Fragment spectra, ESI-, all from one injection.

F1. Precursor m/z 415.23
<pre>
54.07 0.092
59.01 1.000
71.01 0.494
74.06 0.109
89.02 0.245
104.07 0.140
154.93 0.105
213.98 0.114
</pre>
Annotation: Tentative composition C21H35O8-.

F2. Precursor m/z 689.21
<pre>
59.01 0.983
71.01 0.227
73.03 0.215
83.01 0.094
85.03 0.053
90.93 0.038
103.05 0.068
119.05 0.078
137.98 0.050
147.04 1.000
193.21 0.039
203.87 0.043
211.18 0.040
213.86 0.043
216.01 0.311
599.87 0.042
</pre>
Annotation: Tentative composition C33H37O16-.

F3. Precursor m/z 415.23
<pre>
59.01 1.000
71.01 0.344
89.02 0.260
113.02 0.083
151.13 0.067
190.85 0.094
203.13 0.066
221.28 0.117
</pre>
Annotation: Tentative composition C21H35O8-.

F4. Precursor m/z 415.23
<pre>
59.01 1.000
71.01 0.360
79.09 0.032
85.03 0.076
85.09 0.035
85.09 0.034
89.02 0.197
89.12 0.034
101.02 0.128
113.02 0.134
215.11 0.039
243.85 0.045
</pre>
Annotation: C21H35O8-; most likely C21H36O8 as [M-H]-. No structure assigned.

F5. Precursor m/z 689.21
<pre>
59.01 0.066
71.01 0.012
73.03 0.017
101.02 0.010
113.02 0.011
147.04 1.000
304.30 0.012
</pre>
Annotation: The ion is C33H37O16-. A better scan would help confirm this.

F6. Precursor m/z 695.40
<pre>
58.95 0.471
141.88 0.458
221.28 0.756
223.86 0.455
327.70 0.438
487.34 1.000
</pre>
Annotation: Tentative composition C37H59O12-. A better scan would help confirm this.

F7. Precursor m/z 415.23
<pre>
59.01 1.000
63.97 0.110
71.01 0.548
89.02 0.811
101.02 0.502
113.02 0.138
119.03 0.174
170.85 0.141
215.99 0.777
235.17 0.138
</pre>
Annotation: C21H35O8-; most likely C21H36O8 as [M-H]-. No structure assigned.

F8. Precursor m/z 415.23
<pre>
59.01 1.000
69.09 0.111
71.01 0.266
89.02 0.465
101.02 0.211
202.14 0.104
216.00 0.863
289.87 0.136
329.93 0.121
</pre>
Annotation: C21H35O8-; most likely C21H36O8 as [M-H]-. No structure assigned.

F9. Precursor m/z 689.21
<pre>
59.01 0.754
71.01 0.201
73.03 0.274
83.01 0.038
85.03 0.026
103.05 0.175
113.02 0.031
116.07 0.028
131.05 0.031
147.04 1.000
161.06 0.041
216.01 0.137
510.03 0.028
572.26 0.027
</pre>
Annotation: Tentative composition C33H37O16-.

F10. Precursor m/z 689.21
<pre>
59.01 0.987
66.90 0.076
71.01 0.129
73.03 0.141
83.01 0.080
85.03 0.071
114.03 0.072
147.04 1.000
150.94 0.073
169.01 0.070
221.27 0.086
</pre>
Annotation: Tentative composition C33H37O16-.

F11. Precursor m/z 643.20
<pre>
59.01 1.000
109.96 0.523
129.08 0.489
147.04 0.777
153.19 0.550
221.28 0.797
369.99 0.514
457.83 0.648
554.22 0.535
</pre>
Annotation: Tentative composition C32H35O14-. This ion alone may not settle the call.

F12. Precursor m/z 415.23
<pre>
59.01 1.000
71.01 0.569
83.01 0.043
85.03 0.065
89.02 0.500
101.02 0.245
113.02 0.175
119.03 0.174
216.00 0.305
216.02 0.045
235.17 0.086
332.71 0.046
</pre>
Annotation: C21H35O8-; most likely C21H36O8 as [M-H]-. No structure assigned.

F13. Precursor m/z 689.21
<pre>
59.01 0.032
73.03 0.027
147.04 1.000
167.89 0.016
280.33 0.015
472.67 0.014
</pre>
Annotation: The ion is C33H37O16-. A better scan would help confirm this.

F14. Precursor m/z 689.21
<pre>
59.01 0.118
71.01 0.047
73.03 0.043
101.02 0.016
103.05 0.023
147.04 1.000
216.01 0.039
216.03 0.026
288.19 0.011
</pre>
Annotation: The ion is C33H37O16-. A better scan would help confirm this.

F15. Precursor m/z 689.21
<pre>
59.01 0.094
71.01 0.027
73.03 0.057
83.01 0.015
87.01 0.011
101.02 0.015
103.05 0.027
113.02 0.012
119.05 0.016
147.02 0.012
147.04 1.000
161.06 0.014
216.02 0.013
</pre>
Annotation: The ion is C33H37O16-. A better scan would help confirm this.
